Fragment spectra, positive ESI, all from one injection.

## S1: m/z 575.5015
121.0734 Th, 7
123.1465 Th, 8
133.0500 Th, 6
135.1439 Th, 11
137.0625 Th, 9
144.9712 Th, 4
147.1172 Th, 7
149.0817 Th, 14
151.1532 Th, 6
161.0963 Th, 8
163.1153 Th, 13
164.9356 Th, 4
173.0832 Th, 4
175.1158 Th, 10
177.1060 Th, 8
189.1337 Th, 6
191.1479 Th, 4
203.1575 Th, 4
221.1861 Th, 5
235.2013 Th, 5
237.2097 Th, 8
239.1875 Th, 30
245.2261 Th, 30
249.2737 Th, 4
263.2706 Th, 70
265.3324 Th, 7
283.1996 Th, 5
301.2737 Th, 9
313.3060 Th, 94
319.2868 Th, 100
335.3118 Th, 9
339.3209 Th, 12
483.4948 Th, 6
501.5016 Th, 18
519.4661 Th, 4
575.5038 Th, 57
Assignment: Composition C37H67O4+; not identified further. A better scan would help confirm this. Much of the strong signal is not assigned to this ion. Elutes at 22.1 min.

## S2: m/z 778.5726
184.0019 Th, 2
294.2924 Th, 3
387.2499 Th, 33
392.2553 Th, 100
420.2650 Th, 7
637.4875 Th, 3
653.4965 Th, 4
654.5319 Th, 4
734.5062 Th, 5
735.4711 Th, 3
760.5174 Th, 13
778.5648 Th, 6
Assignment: Composition C45H81NO7P+; not identified further. Likely class: Glycerophospholipids. A better scan would help confirm this. Confidence 0.97. Elutes at 22.1 min.
Annotated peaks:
- 387.2499 = C17H40O7P+
- 392.2553 = C19H39NO5P+
- 420.2650 = C24H39NO3P+
- 778.5648 = C45H81NO7P+ (precursor)

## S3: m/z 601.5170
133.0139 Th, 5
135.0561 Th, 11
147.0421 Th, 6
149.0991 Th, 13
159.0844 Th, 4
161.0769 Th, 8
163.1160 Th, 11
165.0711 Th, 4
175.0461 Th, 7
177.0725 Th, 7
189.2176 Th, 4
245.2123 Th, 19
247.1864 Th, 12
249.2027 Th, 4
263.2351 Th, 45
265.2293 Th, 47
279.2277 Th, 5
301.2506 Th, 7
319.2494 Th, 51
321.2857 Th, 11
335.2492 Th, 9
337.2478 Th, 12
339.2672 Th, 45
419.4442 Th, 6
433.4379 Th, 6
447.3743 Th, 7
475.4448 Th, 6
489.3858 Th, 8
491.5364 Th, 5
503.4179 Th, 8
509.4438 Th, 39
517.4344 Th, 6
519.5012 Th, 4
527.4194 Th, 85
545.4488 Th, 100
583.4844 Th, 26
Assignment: Best ion formula, uncertain: C39H69O4+. A better scan would help confirm this. Much of the strong signal is not assigned to this ion. Elutes at 22.2 min.

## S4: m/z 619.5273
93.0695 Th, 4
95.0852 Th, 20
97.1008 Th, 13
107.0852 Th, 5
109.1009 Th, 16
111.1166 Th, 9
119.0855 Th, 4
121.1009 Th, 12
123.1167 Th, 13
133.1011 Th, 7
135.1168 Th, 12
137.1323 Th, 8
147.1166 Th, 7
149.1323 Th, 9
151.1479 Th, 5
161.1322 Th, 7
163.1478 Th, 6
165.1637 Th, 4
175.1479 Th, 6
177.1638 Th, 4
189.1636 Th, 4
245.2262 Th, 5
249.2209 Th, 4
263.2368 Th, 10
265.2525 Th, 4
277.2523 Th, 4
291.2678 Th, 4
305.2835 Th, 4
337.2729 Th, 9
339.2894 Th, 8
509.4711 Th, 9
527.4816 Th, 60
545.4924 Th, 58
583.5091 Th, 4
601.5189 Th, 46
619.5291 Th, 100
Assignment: C39H71O5+; most likely C39H70O5 as [M+H]+. No structure assigned. Confidence 0.85. Elutes at 22.2 min.
Annotated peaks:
- 93.0695 = C7H9+
- 95.0852 = C7H11+
- 97.1008 = C7H13+
- 107.0852 = C8H11+
- 109.1009 = C8H13+
- 111.1166 = C8H15+
- 119.0855 = C9H11+
- 121.1009 = C9H13+
- 123.1167 = C9H15+
- 133.1011 = C10H13+
- 135.1168 = C10H15+
- 137.1323 = C10H17+
- 147.1166 = C11H15+
- 149.1323 = C11H17+
- 151.1479 = C11H19+
- 161.1322 = C12H17+
- 163.1478 = C12H19+
- 165.1637 = C12H21+
- 175.1479 = C13H19+
- 177.1638 = C13H21+
- 189.1636 = C14H21+
- 245.2262 = C18H29+
- 249.2209 = C17H29O+
- 263.2368 = C18H31O+
- 265.2525 = C18H33O+
- 277.2523 = C19H33O+
- 291.2678 = C20H35O+
- 305.2835 = C21H37O+
- 337.2729 = C21H37O3+
- 339.2894 = C21H39O3+
- 509.4711 = C36H61O+
- 527.4816 = C36H63O2+
- 545.4924 = C36H65O3+
- 583.5091 = C39H67O3+
- 601.5189 = C39H69O4+
- 619.5291 = C39H71O5+ (precursor)

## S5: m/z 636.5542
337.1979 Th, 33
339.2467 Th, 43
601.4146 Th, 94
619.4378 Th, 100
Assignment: Best ion formula, uncertain: C39H74NO5+. A better scan would help confirm this. Much of the strong signal is not assigned to this ion. Elutes at 22.3 min.

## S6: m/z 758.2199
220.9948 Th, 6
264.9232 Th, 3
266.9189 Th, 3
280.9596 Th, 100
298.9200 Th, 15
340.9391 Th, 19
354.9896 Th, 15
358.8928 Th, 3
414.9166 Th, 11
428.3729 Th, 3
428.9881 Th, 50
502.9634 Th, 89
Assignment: Likely siloxane background ion. A better scan would help confirm this. Confidence 0.93. Elutes at 22.4 min.

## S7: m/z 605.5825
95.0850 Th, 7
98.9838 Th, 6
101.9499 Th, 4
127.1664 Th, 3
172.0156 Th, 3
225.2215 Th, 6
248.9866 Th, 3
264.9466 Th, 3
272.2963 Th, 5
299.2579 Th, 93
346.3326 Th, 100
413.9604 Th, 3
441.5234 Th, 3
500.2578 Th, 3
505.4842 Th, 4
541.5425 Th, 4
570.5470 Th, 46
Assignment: Losses from the precursor: H2O + NH3 to 570.5470. Fragments with one fitting formula: 95.0850 C7H11+. Elutes at 22.4 min.

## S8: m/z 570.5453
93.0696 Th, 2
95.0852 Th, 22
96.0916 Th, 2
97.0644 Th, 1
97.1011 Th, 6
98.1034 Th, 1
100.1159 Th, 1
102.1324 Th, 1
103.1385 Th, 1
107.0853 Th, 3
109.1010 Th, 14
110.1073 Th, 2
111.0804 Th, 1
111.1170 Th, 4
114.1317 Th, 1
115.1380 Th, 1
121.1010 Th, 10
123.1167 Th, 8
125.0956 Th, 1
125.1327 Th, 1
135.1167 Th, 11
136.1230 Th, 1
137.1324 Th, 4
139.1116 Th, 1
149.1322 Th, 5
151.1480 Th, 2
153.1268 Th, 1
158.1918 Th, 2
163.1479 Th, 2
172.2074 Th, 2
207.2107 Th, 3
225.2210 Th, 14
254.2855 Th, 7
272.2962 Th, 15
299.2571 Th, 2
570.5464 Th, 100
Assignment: Fragments with one fitting formula: 163.1479 C12H19+, 151.1480 C11H19+, 149.1322 C11H17+, 139.1116 C9H15O+, 137.1324 C10H17+, 135.1167 C10H15+, 125.1327 C9H17+, 123.1167 C9H15+, 121.1010 C9H13+, 111.1170 C8H15+, 109.1010 C8H13+, 107.0853 C8H11+, 97.1011 C7H13+, 95.0852 C7H11+, 93.0696 C7H9+. Elutes at 22.4 min.

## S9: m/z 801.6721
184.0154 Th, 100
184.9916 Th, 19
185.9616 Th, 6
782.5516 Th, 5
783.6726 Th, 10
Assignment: Best ion formula, uncertain: C54H89O4+. Elutes at 22.7 min.

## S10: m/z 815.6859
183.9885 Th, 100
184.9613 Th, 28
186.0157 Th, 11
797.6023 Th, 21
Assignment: Tentatively the lipid SM 42:2;O2 (C47H93N2O6P, [M+H]+). The selected precursor is its M+2 isotope peak. Confidence 0.56. Elutes at 23.0 min.

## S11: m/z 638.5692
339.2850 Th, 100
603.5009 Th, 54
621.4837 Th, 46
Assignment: Best ion formula, uncertain: C39H76NO5+. Much of the strong signal is not assigned to this ion. Elutes at 23.1 min.

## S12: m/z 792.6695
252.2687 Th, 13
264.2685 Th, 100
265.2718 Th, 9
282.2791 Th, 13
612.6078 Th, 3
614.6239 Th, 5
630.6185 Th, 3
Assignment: Probably HexCer 42:2;O2, C48H91NO8, as [M+H-H2O]+. Confidence 0.82. Elutes at 23.2 min.
Annotated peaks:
- 252.2687 = C17H34N+
- 264.2685 = C18H34N+
- 282.2791 = C18H36NO+
- 614.6239 = C42H80NO+

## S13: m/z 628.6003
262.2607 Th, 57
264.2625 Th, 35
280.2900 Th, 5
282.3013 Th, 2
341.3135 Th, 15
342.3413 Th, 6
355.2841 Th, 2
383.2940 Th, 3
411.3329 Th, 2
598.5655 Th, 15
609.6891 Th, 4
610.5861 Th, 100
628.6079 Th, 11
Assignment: Composition C42H78NO2+; not identified further. A better scan would help confirm this. Elutes at 23.4 min.

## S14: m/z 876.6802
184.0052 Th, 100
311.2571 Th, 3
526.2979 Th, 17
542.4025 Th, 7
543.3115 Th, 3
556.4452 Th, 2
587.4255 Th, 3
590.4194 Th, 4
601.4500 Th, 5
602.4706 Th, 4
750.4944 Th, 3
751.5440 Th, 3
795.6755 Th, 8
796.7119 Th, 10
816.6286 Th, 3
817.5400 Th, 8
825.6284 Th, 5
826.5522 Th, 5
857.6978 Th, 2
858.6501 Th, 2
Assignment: Best ion formula, uncertain: C52H95NO7P+. A better scan would help confirm this. Much of the strong signal is not assigned to this ion. Elutes at 23.6 min.

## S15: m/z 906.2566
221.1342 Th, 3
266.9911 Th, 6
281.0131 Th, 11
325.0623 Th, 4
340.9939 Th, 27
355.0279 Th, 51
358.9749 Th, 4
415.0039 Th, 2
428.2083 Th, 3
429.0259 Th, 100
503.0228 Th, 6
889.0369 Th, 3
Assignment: Likely siloxane background ion. A better scan would help confirm this. Confidence 0.93. Elutes at 23.8 min.

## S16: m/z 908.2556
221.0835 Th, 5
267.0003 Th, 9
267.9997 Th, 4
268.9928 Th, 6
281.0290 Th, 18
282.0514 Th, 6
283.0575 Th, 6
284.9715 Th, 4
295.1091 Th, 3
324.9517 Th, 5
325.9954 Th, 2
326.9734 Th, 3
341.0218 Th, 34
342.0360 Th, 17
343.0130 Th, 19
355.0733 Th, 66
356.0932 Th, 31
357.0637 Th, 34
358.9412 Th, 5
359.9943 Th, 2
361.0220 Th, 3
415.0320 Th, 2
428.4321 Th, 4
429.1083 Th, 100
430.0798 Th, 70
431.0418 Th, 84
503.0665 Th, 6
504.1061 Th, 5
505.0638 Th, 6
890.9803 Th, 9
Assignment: Likely siloxane background ion. A better scan would help confirm this. Confidence 0.93. Elutes at 23.9 min.

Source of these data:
MS platform: LTQ Velos ETD
Method: LC-MS/MS lipidomics positive mode
Run type: pooled QC
Project: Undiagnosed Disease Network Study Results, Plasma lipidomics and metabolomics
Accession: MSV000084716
